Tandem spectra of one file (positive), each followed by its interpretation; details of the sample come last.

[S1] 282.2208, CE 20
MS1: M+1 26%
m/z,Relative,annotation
106.063,43,C7H8N+
107.056,23,
119.072,23,
134.098,999,C9H12N+
135.101,294,
210.128,166,C15H16N+
211.134,154,
212.140,26,
212.150,31,
259.145,33,
282.220,819,C20H28N+ precursor
ID: [M+H]+ of C20H27N; best candidate, uncertain: N-phenyl-4-(2,4,4-trimethylpentan-2-yl)aniline, CC(C)(C)CC(C)(C)c1ccc(Nc2ccccc2)cc1. Likely class: Benzene and substituted derivatives. Retention 2.7 min.
Possible structures for C20H27N [M+H]+ (probability): N-phenyl-4-(2,4,4-trimethylpentan-2-yl)aniline, CC(C)(C)CC(C)(C)c1ccc(Nc2ccccc2)cc1, p=0.57; DBDPA, CC(C)(C)c1ccc(Nc2ccc(C(C)(C)C)cc2)cc1, p=0.10; 4-(2-methylheptan-2-yl)-N-phenylaniline, CCCCCC(C)(C)c1ccc(Nc2ccccc2)cc1, p=0.06; other, p=0.27

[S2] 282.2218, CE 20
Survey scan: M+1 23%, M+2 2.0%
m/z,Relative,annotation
106.066,36,
119.083,27,
132.081,40,C9H10N+
133.083,27,
133.924,45,
134.096,999,C9H12N+
135.101,31,
136.103,27,
137.102,33,
167.093,36,
170.101,40,
173.131,40,C13H17+
187.121,46,
210.126,67,C15H16N+
210.137,37,
211.122,125,
211.144,76,
224.156,27,
265.191,39,
268.111,27,
277.891,170,
ID: [M+H]+ of C20H27N, probably DBDPA, CC(C)(C)c1ccc(Nc2ccc(C(C)(C)C)cc2)cc1. Likely class: Benzene and substituted derivatives. Retention 2.7 min.
Possible structures for C20H27N [M+H]+ (probability): DBDPA, CC(C)(C)c1ccc(Nc2ccc(C(C)(C)C)cc2)cc1, p=0.72; N-phenyl-4-(2,4,4-trimethylpentan-2-yl)aniline, CC(C)(C)CC(C)(C)c1ccc(Nc2ccccc2)cc1, p=0.06; other, p=0.22

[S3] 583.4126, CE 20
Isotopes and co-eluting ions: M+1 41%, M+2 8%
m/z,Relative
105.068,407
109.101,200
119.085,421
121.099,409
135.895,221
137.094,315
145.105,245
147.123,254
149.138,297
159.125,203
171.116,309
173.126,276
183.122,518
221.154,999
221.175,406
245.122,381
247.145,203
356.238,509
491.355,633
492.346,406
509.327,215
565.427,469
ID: Precursor loses C3H9NO2 to 492.346. Small ions: 147.123 C5H15N4O+. No formula scored well. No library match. Retention 2.7 min.

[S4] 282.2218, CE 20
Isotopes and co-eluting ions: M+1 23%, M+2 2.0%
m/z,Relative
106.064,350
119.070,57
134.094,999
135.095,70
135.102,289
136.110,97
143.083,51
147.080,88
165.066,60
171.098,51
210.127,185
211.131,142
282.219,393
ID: Composition C20H28N+; not identified further. A better scan would help confirm this. Much of the strong signal is not assigned to this ion. Retention 2.7 min.

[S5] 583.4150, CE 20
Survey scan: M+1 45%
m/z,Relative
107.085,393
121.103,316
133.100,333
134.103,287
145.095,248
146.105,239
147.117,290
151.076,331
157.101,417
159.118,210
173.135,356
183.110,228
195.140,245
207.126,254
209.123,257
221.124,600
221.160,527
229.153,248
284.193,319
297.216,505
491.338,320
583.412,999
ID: Composition C40H55O3+; not identified further. This ion alone may not settle the call. Much of the strong signal is not assigned to this ion. Retention 2.7 min.

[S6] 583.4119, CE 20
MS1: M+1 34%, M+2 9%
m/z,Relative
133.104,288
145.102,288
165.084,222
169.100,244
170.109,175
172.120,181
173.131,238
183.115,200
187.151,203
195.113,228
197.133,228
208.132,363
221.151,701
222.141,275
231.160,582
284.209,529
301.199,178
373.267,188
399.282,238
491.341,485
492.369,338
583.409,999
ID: Composition C40H55O3+; not identified further. This ion alone may not settle the call. Much of the strong signal is not assigned to this ion. Retention 2.7 min.

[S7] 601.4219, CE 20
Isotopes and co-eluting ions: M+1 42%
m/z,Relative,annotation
105.071,326,C8H9+
107.087,497,C8H11+
109.100,490,C8H13+
119.085,671,C9H11+
121.100,483,C9H13+
131.083,476,
133.103,614,C10H13+
143.086,298,C11H11+
145.103,605,C11H13+
147.119,273,
157.099,560,C12H13+
159.116,853,C12H15+
165.091,609,C10H13O2+
169.099,290,C13H13+
171.115,652,
172.109,381,
173.132,308,C13H17+
185.130,306,
197.133,500,C15H17+
221.140,355,
221.156,999,C14H21O2+
223.149,379,C17H19+
ID: Composition C40H57O4+; not identified further. Likely class: Prenol lipids. A better scan would help confirm this. Retention 2.7 min.

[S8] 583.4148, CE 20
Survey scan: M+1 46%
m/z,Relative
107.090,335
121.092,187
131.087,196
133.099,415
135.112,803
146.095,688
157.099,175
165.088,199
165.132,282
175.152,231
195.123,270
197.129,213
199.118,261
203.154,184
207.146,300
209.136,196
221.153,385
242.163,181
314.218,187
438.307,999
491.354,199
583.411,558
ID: Composition C40H55O3+; not identified further. This ion alone may not settle the call. Much of the strong signal is not assigned to this ion. Retention 2.7 min.

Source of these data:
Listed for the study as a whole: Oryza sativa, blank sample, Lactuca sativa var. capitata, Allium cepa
MS platform: Waters Xevo G2 Q-Tof
Sample: tissue: pericarp; organism: Cucurbita pepo var. melopepo
Title: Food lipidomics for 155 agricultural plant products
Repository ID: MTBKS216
